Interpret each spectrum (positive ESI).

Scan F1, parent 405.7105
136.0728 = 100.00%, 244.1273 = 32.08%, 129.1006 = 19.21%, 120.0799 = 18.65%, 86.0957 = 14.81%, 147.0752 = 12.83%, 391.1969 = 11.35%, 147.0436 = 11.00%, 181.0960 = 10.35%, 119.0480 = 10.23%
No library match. Formula: undetermined. Small ions: 147.0752 C5H11N2O3+, 86.0957 C5H12N+. Observed at 133 s.

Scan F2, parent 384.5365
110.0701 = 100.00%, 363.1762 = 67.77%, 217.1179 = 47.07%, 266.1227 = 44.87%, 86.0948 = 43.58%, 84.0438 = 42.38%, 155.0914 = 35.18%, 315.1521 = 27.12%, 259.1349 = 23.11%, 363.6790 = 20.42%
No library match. Formula: undetermined. Small ions: 84.0438 C4H6NO+. Commonly read as 84.0438 (glutamate or glutamine fragment), though other structures fit. Observed at 128 s.

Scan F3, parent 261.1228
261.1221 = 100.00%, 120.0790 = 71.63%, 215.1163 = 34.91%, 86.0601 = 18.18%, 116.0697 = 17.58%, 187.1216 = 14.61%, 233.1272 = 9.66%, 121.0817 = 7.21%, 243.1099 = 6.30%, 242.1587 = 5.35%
Composition C14H17N2O3+; not identified further. Class: Carboxylic acids and derivatives. Observed at 136 s.
Peaks: 261.1221 C14H17N2O3+ precursor; 233.1272 C13H17N2O2+; 215.1163 C13H15N2O+; 187.1216 C12H15N2+; 116.0697 C5H10NO2+; 86.0601 C4H8NO+

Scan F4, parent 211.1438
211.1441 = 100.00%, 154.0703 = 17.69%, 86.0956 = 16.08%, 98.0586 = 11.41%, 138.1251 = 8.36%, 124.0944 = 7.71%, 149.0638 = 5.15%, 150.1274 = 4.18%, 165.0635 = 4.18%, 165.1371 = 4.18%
Composition C11H19N2O2+; not identified further. Observed at 181 s.

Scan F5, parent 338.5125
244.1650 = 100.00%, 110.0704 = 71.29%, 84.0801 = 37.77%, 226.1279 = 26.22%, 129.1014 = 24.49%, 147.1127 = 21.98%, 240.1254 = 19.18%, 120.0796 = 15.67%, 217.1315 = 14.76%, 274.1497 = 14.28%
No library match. Formula: undetermined. Small ions: 84.0801 C5H10N+. Commonly read as 84.0801 (lysine or pipecolate immonium), though other structures fit. Observed at 132 s.

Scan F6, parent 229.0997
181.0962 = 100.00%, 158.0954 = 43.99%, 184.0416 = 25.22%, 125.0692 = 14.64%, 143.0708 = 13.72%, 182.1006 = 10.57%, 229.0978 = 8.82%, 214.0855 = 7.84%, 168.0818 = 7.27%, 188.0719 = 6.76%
C10H17N2O2S+; most likely C10H16N2O2S as [M+H]+. No structure assigned. Class: Carboxylic acids and derivatives. This scan alone may not settle the call. Observed at 131 s.
Possible structures for C10H16N2O2S [M+H]+ (probability): cyclo(methionylpropyl), CSCCC1NC(=O)C2CCCN2C1=O, p=20%; none of these, p=80%
Peaks: 229.0978 C10H17N2O2S+ precursor; 184.0416 C8H10NO2S+; 181.0962 C9H13N2O2+

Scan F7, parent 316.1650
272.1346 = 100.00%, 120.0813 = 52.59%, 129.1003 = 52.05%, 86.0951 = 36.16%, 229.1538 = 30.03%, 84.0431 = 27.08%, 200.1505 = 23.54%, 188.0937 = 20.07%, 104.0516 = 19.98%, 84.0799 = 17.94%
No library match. Formula: undetermined. Small ions: 120.0813 C8H10N+, 86.0951 C5H12N+, 84.0799 C5H10N+. Commonly read as 120.0813 (phenylalanine immonium), 86.0951 (leucine or isoleucine immonium), 84.0799 (lysine or pipecolate immonium), though other structures fit. Observed at 140 s.

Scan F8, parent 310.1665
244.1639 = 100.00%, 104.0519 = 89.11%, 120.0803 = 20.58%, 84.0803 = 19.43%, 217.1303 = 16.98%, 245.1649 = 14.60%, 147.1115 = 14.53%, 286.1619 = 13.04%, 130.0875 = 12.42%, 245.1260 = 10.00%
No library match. Formula: undetermined. Small ions: 120.0803 C8H10N+, 84.0803 C5H10N+. Commonly read as 120.0803 (phenylalanine immonium), 84.0803 (lysine or pipecolate immonium), though other structures fit. Observed at 141 s.

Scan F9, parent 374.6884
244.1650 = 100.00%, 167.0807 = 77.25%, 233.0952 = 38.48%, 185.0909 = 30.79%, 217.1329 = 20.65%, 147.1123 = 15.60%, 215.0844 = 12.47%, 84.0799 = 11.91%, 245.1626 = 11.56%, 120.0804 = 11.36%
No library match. Formula: undetermined. Small ions: 120.0804 C8H10N+, 84.0799 C5H10N+. Observed at 143 s.

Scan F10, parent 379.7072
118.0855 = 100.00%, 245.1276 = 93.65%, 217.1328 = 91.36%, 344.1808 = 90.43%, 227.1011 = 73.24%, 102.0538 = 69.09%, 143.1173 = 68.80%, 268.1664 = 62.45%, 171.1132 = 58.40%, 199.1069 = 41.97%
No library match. Formula: undetermined. Small ions: 118.0855 C5H12NO2+, 102.0538 C4H8NO2+. Observed at 159 s.

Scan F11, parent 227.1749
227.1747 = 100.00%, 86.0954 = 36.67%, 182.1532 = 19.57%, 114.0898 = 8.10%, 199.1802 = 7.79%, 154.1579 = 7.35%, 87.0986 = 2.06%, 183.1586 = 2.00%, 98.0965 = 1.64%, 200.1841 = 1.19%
Tentatively Cyclo(L-leucyl-leucyl), CC(C)CC1NC(=O)C(CC(C)C)NC1=O or a related isomer (C12H22N2O2, [M+H]+). Class: Carboxylic acids and derivatives. Observed at 168 s.
Possible structures for C12H22N2O2 [M+H]+ (probability): Cyclo(L-leucyl-leucyl), CC(C)CC1NC(=O)C(CC(C)C)NC1=O, p=51%; Cyclo-(Leu-Ile), CCC(C)C1N=C(O)C(CC(C)C)N=C1O, p=4%; none of these, p=45%
Peaks: 227.1747 C12H23N2O2+ precursor; 199.1802 C11H23N2O+; 182.1532 C11H20NO+; 154.1579 C10H20N+; 114.0898 C6H12NO+; 98.0965 C6H12N+; 86.0954 C5H12N+

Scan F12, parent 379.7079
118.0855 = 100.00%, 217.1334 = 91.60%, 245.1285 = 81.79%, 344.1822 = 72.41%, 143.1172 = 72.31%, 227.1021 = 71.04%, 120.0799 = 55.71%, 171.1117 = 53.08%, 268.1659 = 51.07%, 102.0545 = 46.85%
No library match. Formula: undetermined. Small ions: 120.0799 C8H10N+, 118.0855 C5H12NO2+, 102.0545 C4H8NO2+. Commonly read as 120.0799 (phenylalanine immonium), though other structures fit. Observed at 158 s.

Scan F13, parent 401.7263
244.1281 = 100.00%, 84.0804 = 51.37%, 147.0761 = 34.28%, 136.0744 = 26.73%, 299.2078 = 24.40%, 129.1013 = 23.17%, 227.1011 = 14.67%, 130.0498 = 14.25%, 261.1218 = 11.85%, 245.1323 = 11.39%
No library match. Formula: undetermined. Small ions: 130.0498 C5H8NO3+, 84.0804 C5H10N+. Commonly read as 84.0804 (lysine or pipecolate immonium), though other structures fit. Observed at 130 s.

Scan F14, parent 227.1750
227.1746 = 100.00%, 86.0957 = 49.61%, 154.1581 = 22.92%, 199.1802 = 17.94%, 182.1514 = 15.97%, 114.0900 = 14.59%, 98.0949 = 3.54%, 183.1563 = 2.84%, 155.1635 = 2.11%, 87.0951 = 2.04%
Tentatively Cyclo(L-leucyl-leucyl), CC(C)CC1NC(=O)C(CC(C)C)NC1=O or a related isomer (C12H22N2O2, [M+H]+). Class: Carboxylic acids and derivatives. Observed at 168 s.
Possible structures for C12H22N2O2 [M+H]+ (probability): Cyclo(L-leucyl-leucyl), CC(C)CC1NC(=O)C(CC(C)C)NC1=O, p=51%; Cyclo-(Leu-Ile), CCC(C)C1N=C(O)C(CC(C)C)N=C1O, p=4%; none of these, p=45%
Peaks: 227.1746 C12H23N2O2+ precursor; 199.1802 C11H23N2O+; 154.1581 C10H20N+; 114.0900 C6H12NO+; 98.0949 C6H12N+; 86.0957 C5H12N+

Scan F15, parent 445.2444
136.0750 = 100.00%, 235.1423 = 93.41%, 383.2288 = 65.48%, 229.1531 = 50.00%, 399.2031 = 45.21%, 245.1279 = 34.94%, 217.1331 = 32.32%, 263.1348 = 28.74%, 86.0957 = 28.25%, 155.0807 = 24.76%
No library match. Formula candidates: C23H33N4O5+, score 0.14. Mass differences fit C2H6O to 399.2031. Small ions: 86.0957 C5H12N+. Commonly read as 86.0957 (leucine or isoleucine immonium), though other structures fit. Observed at 169 s.

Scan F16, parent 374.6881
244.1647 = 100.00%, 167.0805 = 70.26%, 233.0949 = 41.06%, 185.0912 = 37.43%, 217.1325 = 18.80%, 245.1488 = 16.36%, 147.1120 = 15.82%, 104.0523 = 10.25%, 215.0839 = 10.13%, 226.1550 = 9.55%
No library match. Formula: undetermined. Small ions: 147.1120 C6H15N2O2+. Observed at 145 s.

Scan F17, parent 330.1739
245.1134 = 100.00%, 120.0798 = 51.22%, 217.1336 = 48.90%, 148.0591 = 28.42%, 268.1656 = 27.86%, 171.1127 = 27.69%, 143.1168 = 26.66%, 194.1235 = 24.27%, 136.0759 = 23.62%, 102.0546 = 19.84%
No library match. Formula: undetermined. Small ions: 136.0759 C8H10NO+, 102.0546 C4H8NO2+. Commonly read as 136.0759 (tyrosine immonium), though other structures fit. Observed at 149 s.

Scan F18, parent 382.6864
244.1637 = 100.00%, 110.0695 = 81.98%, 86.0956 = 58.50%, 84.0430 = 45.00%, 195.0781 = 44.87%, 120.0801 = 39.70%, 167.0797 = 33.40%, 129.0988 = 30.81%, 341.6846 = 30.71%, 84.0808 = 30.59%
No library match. Formula: undetermined. Small ions: 120.0801 C8H10N+, 86.0956 C5H12N+, 84.0808 C5H10N+. Commonly read as 120.0801 (phenylalanine immonium), 86.0956 (leucine or isoleucine immonium), 84.0808 (lysine or pipecolate immonium), though other structures fit. Observed at 133 s.

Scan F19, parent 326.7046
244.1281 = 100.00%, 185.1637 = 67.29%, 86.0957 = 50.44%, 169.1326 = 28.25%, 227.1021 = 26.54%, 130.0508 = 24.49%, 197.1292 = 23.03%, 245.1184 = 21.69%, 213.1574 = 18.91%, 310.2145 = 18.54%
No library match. Formula: undetermined. Small ions: 86.0957 C5H12N+. Commonly read as 86.0957 (leucine or isoleucine immonium), though other structures fit. Observed at 149 s.

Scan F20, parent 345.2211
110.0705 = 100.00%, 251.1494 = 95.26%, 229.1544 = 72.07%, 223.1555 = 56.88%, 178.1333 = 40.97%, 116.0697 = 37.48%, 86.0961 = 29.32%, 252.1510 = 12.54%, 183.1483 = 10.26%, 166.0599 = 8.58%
Reads as magnesium adduct ion (MgC13H34N2O5Na+). Observed at 158 s.

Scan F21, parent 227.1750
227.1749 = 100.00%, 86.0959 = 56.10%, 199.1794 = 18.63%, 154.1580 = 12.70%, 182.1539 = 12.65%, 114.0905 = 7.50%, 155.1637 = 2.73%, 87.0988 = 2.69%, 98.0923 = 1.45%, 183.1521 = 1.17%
Tentatively Cyclo(L-leucyl-leucyl), CC(C)CC1NC(=O)C(CC(C)C)NC1=O or a related isomer (C12H22N2O2, [M+H]+). Class: Carboxylic acids and derivatives. Observed at 167 s.
Possible structures for C12H22N2O2 [M+H]+ (probability): Cyclo(L-leucyl-leucyl), CC(C)CC1NC(=O)C(CC(C)C)NC1=O, p=51%; Cyclo-(Leu-Ile), CCC(C)C1N=C(O)C(CC(C)C)N=C1O, p=4%; none of these, p=45%
Peaks: 227.1749 C12H23N2O2+ precursor; 199.1794 C11H23N2O+; 182.1539 C11H20NO+; 154.1580 C10H20N+; 114.0905 C6H12NO+; 86.0959 C5H12N+

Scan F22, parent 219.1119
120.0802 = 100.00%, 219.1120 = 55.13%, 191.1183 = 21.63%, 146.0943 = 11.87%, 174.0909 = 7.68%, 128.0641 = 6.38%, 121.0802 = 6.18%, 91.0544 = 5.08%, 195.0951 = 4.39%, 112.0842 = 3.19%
C12H15N2O2+; most likely C12H14N2O2 as [M+H]+. No structure assigned. Class: Carboxylic acids and derivatives. This scan alone may not settle the call. Observed at 136 s.
Possible structures for C12H14N2O2 [M+H]+ (probability): Cyclo(L-Phe-Ala), CC1NC(=O)C(Cc2ccccc2)NC1=O, p=47%; none of these, p=53%
Peaks: 219.1120 C12H15N2O2+ precursor; 191.1183 C11H15N2O+; 174.0909 C11H12NO+; 120.0802 C8H10N+; 91.0544 C7H7+

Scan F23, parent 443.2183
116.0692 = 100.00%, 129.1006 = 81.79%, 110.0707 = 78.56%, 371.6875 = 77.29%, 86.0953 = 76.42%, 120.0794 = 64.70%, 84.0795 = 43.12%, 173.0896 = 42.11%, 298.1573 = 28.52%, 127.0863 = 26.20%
Best ion formula, uncertain: C24H31N2O6+. The call may need more than this one scan. Observed at 143 s.
Peaks: 298.1573 C22H20N+; 127.0863 C6H11N2O+; 120.0794 C8H10N+; 116.0692 C5H10NO2+; 86.0953 C5H12N+; 84.0795 C5H10N+

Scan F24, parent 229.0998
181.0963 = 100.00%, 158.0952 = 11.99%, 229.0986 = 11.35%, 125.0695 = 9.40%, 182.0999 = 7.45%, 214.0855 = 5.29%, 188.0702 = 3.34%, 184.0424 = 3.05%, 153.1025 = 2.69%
Tentatively cyclo(methionylpropyl), CSCCC1NC(=O)C2CCCN2C1=O or a related isomer (C10H16N2O2S, [M+H]+). Class: Carboxylic acids and derivatives. Observed at 130 s.
Possible structures for C10H16N2O2S [M+H]+ (probability): cyclo(methionylpropyl), CSCCC1NC(=O)C2CCCN2C1=O, p=64%; none of these, p=36%
Peaks: 229.0986 C10H17N2O2S+ precursor; 181.0963 C9H13N2O2+; 125.0695 C6H9N2O+

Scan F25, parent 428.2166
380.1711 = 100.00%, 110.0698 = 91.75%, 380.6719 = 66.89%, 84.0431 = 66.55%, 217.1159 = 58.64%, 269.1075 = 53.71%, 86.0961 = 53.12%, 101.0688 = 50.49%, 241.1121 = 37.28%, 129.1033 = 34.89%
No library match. Formula: undetermined. Small ions: 86.0961 C5H12N+. Commonly read as 86.0961 (leucine or isoleucine immonium), though other structures fit. Observed at 136 s.

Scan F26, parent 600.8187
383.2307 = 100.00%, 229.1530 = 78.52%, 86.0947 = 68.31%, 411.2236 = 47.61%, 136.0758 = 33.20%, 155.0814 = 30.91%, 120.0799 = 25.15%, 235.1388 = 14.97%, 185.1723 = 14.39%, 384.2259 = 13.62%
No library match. Formula: undetermined. Small ions: 120.0799 C8H10N+. Commonly read as 120.0799 (phenylalanine immonium), though other structures fit. Observed at 181 s.

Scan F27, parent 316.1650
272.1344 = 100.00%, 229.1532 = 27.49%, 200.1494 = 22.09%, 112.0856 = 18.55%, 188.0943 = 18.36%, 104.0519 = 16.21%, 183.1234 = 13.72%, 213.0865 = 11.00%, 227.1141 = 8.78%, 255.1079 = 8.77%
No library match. Formula: undetermined. Observed at 138 s.

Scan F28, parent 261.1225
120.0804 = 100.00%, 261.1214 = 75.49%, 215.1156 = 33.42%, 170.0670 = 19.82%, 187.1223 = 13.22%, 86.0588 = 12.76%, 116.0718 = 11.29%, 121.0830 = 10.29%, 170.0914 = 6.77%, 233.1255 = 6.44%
[M+H]+ of C14H16N2O3; probably cyclo(-L-Phe-D-6-Hyp), O=C1C(Cc2ccccc2)N=C(O)C2(O)CCCN12 or a near isomer. Class: Carboxylic acids and derivatives. Observed at 135 s.
Possible structures for C14H16N2O3 [M+H]+ (probability): cyclo(Phe-4-Hyp), O=C1C(Cc2ccccc2)N=C(O)C2CC(O)CN12, p=30%; cyclo(-L-Phe-D-6-Hyp), O=C1C(Cc2ccccc2)N=C(O)C2(O)CCCN12, p=22%; O=C1NC(Cc2ccccc2)C(=O)N2CCC(O)C12, p=8%; 3S-hydroxylcyclo(S-Pro-S-Phe), O=C1NC(Cc2ccccc2)C(=O)N2C(O)CCC12, p=6%; none of these, p=34%
Peaks: 261.1214 C14H17N2O3+ precursor; 215.1156 C13H15N2O+; 187.1223 C12H15N2+; 170.0670 C7H10N2O3+•; 120.0804 C8H10N+; 86.0588 C4H8NO+

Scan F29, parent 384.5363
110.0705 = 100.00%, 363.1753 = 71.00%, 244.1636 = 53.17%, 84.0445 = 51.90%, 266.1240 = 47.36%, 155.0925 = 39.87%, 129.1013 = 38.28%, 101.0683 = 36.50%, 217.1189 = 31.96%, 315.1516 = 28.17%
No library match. Formula: undetermined. Small ions: 84.0445 C4H6NO+. Commonly read as 84.0445 (glutamate or glutamine fragment), though other structures fit. Observed at 130 s.

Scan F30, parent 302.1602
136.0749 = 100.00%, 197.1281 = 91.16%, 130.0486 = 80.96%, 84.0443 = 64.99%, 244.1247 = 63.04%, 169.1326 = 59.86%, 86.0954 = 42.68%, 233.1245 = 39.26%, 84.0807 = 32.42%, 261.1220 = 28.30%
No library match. Formula: undetermined. Small ions: 86.0954 C5H12N+, 84.0807 C5H10N+, 84.0443 C4H6NO+. Commonly read as 86.0954 (leucine or isoleucine immonium), 84.0807 (lysine or pipecolate immonium), 84.0443 (glutamate or glutamine fragment), though other structures fit. Observed at 135 s.

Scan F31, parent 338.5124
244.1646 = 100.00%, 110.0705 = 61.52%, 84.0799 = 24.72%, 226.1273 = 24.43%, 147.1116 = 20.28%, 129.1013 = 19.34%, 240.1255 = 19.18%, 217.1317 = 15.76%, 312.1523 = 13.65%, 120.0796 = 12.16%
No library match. Formula: undetermined. Small ions: 84.0799 C5H10N+. Commonly read as 84.0799 (lysine or pipecolate immonium), though other structures fit. Observed at 130 s.

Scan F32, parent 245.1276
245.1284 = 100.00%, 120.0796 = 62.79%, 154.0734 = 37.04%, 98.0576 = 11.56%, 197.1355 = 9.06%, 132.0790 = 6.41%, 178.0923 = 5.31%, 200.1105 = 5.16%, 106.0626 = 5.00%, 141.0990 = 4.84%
C14H17N2O2+; most likely C14H16N2O2 as [M+H]+. No structure assigned. Class: Carboxylic acids and derivatives. Observed at 156 s.
Possible structures for C14H16N2O2 [M+H]+ (probability): cyclo(L-Phe-D-Pro), O=C1NC(Cc2ccccc2)C(=O)N2CCCC12, p=25%; none of these, p=75%
Peaks: 245.1284 C14H17N2O2+ precursor; 154.0734 C7H10N2O2+•; 120.0796 C8H10N+

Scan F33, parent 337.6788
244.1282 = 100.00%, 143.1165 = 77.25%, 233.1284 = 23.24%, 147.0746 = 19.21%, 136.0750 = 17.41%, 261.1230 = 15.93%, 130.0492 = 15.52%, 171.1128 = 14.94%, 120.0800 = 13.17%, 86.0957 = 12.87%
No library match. Formula: undetermined. Small ions: 130.0492 C5H8NO3+, 120.0800 C8H10N+, 86.0957 C5H12N+. Observed at 140 s.

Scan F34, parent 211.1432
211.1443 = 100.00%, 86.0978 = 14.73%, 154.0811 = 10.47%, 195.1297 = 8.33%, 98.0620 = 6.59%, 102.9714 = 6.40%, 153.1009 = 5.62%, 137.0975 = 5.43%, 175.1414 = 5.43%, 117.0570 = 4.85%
C11H19N2O2+; most likely C11H18N2O2 as [M+H]+. No structure assigned. Observed at 182 s.

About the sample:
Study organism: Homo sapiens
Mass spectrometer: maXis
Sample: extract: SPE, 100% methanol elution; method: C18 reverse phase, positive ESI, maXis Impact HD; medium: reinforced clostridial medium; material: culture supernatant; strain: Propionibacterium acnes HL038PA1; setting: anaerobic
Title: HMP cultures full set
Tags: bacteria, cultures, gut
